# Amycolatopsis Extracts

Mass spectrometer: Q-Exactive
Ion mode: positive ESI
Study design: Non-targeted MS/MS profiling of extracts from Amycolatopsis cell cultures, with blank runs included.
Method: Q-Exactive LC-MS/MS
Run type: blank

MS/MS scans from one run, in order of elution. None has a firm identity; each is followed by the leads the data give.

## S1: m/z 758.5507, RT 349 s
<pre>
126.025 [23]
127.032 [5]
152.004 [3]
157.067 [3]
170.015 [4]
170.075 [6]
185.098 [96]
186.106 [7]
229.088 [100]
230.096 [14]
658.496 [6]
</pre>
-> Candidate ion formulas, none certain: C45H77NO6P+, score 0.12. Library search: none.

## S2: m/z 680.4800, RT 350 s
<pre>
327.078 [10]
383.141 [26] "C22H24O4P+"
439.203 [52] "C26H32O4P+"
495.266 [100] "C30H40O4P+"
551.328 [51] "C34H48O4P+"
607.391 [53] "C38H56O4P+ (C4H11N lost)"
663.454 [40] "C42H64O4P+ (NH3 lost)"
</pre>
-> Likely Tris(2,4-di-tert-butylphenyl)phosphate, CC(C)(C)c1ccc(OP(=O)(Oc2ccc(C(C)(C)C)cc2C(C)(C)C)Oc2ccc(C(C)(C)C)cc2C(C)(C)C)c(C(C)(C)C)c1 (C42H63O4P, [M+NH4]+). Class: Organic phosphoric acids and derivatives. Estimated probability 0.84.
Possible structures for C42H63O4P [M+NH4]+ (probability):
- 84% Tris(2,4-di-tert-butylphenyl)phosphate, CC(C)(C)c1ccc(OP(=O)(Oc2ccc(C(C)(C)C)cc2C(C)(C)C)Oc2ccc(C(C)(C)C)cc2C(C)(C)C)c(C(C)(C)C)c1
- 16% other

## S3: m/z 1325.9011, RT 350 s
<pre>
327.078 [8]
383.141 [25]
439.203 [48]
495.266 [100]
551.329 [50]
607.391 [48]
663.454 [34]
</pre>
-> Likely Tris(2,4-di-tert-butylphenyl)phosphate, CC(C)(C)c1ccc(OP(=O)(Oc2ccc(C(C)(C)C)cc2C(C)(C)C)Oc2ccc(C(C)(C)C)cc2C(C)(C)C)c(C(C)(C)C)c1 (C42H63O4P, [2M+H]+). Another ion of the same compound would help confirm this. Estimated probability 0.74.

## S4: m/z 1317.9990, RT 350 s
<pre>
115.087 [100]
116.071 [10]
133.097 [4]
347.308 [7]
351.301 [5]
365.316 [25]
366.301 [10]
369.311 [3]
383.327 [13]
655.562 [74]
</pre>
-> Low-mass fragments fit 116.071 C5H10NO2+, 115.087 C5H11N2O+. No confident formula. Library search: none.

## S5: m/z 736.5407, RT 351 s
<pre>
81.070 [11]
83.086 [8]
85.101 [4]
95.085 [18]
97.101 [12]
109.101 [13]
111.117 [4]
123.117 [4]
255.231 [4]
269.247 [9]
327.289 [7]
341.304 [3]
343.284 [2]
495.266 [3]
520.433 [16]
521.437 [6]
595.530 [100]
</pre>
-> Low-mass fragments fit 97.101 C7H13+, 83.086 C6H11+. Candidate ion formulas, none certain: C42H74NO9+, score 0.25. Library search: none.

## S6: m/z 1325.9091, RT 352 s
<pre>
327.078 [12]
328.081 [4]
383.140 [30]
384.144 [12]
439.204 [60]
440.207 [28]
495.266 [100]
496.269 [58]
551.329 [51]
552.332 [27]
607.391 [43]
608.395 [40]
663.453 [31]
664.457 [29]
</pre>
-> Likely Tris(2,4-di-tert-butylphenyl)phosphate, CC(C)(C)c1ccc(OP(=O)(Oc2ccc(C(C)(C)C)cc2C(C)(C)C)Oc2ccc(C(C)(C)C)cc2C(C)(C)C)c(C(C)(C)C)c1 (C42H63O4P, [2M+H]+). Another ion of the same compound would help confirm this. Estimated probability 0.73.

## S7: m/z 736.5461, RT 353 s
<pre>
81.070 [9] "C6H9+"
83.086 [8] "C6H11+"
85.101 [8] "C6H13+"
89.060 [3]
95.085 [14] "C7H11+"
97.101 [11] "C7H13+"
109.101 [9] "C8H13+"
111.117 [4] "C8H15+"
123.116 [6] "C9H15+"
255.232 [6] "C16H31O2+"
269.247 [2]
327.289 [7] "C20H39O3+"
343.285 [2]
495.270 [2]
520.435 [10]
521.436 [5] "C29H61O7+"
595.530 [100] "C35H72NaO5+"
</pre>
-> Best ion formula, uncertain: C37H79NNaO11+. Another ion of the same compound would help confirm this. Estimated probability 0.84.

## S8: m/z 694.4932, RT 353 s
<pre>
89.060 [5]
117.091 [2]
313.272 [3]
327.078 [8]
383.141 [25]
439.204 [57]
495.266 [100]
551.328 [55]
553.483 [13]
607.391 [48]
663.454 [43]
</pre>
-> Mass differences fit CH5N to 663.454. Low-mass fragments fit 89.060 C4H9O2+. Candidate ion formulas, none certain: C36H72NO9S+, score 0.16. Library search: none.

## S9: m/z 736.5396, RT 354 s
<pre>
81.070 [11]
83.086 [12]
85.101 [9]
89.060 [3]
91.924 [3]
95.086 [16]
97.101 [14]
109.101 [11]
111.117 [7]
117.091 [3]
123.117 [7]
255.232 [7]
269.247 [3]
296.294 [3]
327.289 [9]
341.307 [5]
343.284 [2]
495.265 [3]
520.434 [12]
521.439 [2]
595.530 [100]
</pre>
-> Low-mass fragments fit 111.117 C8H15+, 97.101 C7H13+, 85.101 C6H13+, 83.086 C6H11+. Candidate ion formulas, none certain: C42H74NO9+, score 0.12. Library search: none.

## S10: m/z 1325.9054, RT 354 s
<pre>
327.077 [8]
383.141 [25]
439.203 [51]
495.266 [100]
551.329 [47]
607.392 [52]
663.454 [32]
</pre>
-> Likely Tris(2,4-di-tert-butylphenyl)phosphate, CC(C)(C)c1ccc(OP(=O)(Oc2ccc(C(C)(C)C)cc2C(C)(C)C)Oc2ccc(C(C)(C)C)cc2C(C)(C)C)c(C(C)(C)C)c1 (C42H63O4P, [2M+H]+). Another ion of the same compound would help confirm this. Estimated probability 0.74.

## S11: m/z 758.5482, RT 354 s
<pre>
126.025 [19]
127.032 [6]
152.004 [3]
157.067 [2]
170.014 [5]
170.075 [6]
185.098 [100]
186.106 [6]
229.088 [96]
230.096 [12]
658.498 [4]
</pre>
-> Candidate ion formulas, none certain: C45H77NO6P+, score 0.13. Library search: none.

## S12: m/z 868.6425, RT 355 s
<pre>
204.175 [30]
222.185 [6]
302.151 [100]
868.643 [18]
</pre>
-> Best ion formula, uncertain: C43H91NNaO14+. Another ion of the same compound would help confirm this. Estimated probability 0.78.

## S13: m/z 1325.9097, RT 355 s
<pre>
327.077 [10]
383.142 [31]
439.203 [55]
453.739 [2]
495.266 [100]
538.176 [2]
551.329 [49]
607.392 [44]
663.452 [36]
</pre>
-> Likely Tris(2,4-di-tert-butylphenyl)phosphate, CC(C)(C)c1ccc(OP(=O)(Oc2ccc(C(C)(C)C)cc2C(C)(C)C)Oc2ccc(C(C)(C)C)cc2C(C)(C)C)c(C(C)(C)C)c1 (C42H63O4P, [2M+H]+). Another ion of the same compound would help confirm this. Estimated probability 0.74.

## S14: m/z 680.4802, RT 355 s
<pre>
327.078 [10]
383.141 [29] "C22H24O4P+"
439.203 [55] "C26H32O4P+"
495.266 [100] "C30H40O4P+"
551.329 [53] "C34H48O4P+"
607.391 [57] "C38H56O4P+ (C4H11N lost)"
663.454 [41] "C42H64O4P+ (NH3 lost)"
</pre>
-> Likely Tris(2,4-di-tert-butylphenyl)phosphate, CC(C)(C)c1ccc(OP(=O)(Oc2ccc(C(C)(C)C)cc2C(C)(C)C)Oc2ccc(C(C)(C)C)cc2C(C)(C)C)c(C(C)(C)C)c1 (C42H63O4P, [M+NH4]+). Class: Organic phosphoric acids and derivatives. Estimated probability 0.84.
Possible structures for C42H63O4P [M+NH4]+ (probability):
- 84% Tris(2,4-di-tert-butylphenyl)phosphate, CC(C)(C)c1ccc(OP(=O)(Oc2ccc(C(C)(C)C)cc2C(C)(C)C)Oc2ccc(C(C)(C)C)cc2C(C)(C)C)c(C(C)(C)C)c1
- 16% other

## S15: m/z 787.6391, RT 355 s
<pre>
79.054 [11] "C6H7+"
81.070 [100] "C6H9+"
93.070 [20] "C7H9+"
95.086 [60] "C7H11+"
97.101 [7] "C7H13+"
107.086 [27] "C8H11+"
109.101 [42] "C8H13+"
119.086 [13] "C9H11+"
121.101 [33] "C9H13+"
123.117 [26] "C9H15+"
124.087 [90]
125.071 [19]
125.082 [96]
133.101 [7] "C10H13+"
135.117 [21] "C10H15+"
137.133 [18] "C10H17+"
147.117 [13] "C11H15+"
149.133 [23] "C11H17+"
161.133 [8] "C12H17+"
163.148 [9] "C12H19+"
175.148 [10] "C13H19+"
177.164 [8] "C13H21+"
187.075 [53] "C12H11O2+"
211.075 [7] "C14H11O2+"
225.091 [40] "C15H13O2+"
251.107 [11] "C17H15O2+"
447.346 [7]
787.645 [26] "precursor"
</pre>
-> Ion C56H83O2+, likely [M+H]+ of C56H82O2; structure open. Estimated probability 0.80.
Possible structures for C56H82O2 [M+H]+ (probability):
- 16% beta-dihydromenaquinone-9, CC(C)=CCCC(C)=CCCC(C)=CCCC(C)=CCCC(C)=CCCC(C)=CCCC(C)=CCCC(C)CCCC(C)=CCC1=C(C)C(=O)c2ccccc2C1=O
- 84% other

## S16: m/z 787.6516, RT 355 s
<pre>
79.055 [11] "C6H7+"
81.070 [100] "C6H9+"
83.086 [10] "C6H11+"
93.070 [18] "C7H9+"
95.086 [57] "C7H11+"
97.101 [7] "C7H13+"
107.086 [23] "C8H11+"
109.101 [32] "C8H13+"
119.085 [11] "C9H11+"
121.101 [31] "C9H13+"
123.117 [23] "C9H15+"
124.087 [72]
125.071 [14]
125.082 [76]
133.101 [11] "C10H13+"
135.117 [20] "C10H15+"
137.133 [18] "C10H17+"
147.117 [12] "C11H15+"
149.133 [21] "C11H17+"
161.133 [11] "C12H17+"
163.148 [12] "C12H19+"
175.148 [9] "C13H19+"
187.076 [54] "C12H11O2+"
189.163 [7] "C14H21+"
211.075 [8] "C14H11O2+"
225.091 [40] "C15H13O2+"
251.106 [13] "C17H15O2+"
787.644 [24] "precursor"
</pre>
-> Ion C56H83O2+, likely [M+H]+ of C56H82O2; structure open. Class: Prenol lipids. Estimated probability 0.80.
Possible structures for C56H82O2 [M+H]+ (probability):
- 16% beta-dihydromenaquinone-9, CC(C)=CCCC(C)=CCCC(C)=CCCC(C)=CCCC(C)=CCCC(C)=CCCC(C)=CCCC(C)CCCC(C)=CCC1=C(C)C(=O)c2ccccc2C1=O
- 84% other

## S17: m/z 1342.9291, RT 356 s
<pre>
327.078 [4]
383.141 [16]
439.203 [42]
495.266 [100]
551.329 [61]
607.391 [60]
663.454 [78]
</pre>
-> Ion formula C84H130NO8P2+; adduct and structure open. Another ion of the same compound would help confirm this. Much of the strong signal is not assigned to this ion.

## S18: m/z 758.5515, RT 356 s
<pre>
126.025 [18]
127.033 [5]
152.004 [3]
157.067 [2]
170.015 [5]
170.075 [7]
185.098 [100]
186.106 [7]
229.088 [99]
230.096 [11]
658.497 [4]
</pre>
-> Candidate ion formulas, none certain: C45H77NO6P+, score 0.12. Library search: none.

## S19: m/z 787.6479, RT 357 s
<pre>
79.054 [12] "C6H7+"
81.070 [100] "C6H9+"
83.086 [11] "C6H11+"
93.070 [17] "C7H9+"
95.086 [59] "C7H11+"
97.101 [9] "C7H13+"
105.070 [12] "C8H9+"
107.086 [22] "C8H11+"
109.101 [39] "C8H13+"
119.086 [10] "C9H11+"
121.101 [30] "C9H13+"
123.117 [22] "C9H15+"
124.087 [32]
125.082 [31]
135.117 [17] "C10H15+"
137.132 [17] "C10H17+"
147.117 [12] "C11H15+"
149.132 [22] "C11H17+"
161.132 [9] "C12H17+"
163.148 [14] "C12H19+"
177.164 [11] "C13H21+"
187.076 [48] "C12H11O2+"
189.164 [7] "C14H21+"
225.091 [40] "C15H13O2+"
227.106 [7] "C15H15O2+"
251.107 [14] "C17H15O2+"
265.122 [7] "C18H17O2+"
787.645 [21] "precursor"
</pre>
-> Ion C56H83O2+, likely [M+H]+ of C56H82O2; structure open. Class: Prenol lipids. Estimated probability 0.82.
Possible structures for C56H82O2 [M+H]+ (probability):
- 16% beta-dihydromenaquinone-9, CC(C)=CCCC(C)=CCCC(C)=CCCC(C)=CCCC(C)=CCCC(C)=CCCC(C)=CCCC(C)CCCC(C)=CCC1=C(C)C(=O)c2ccccc2C1=O
- 84% other
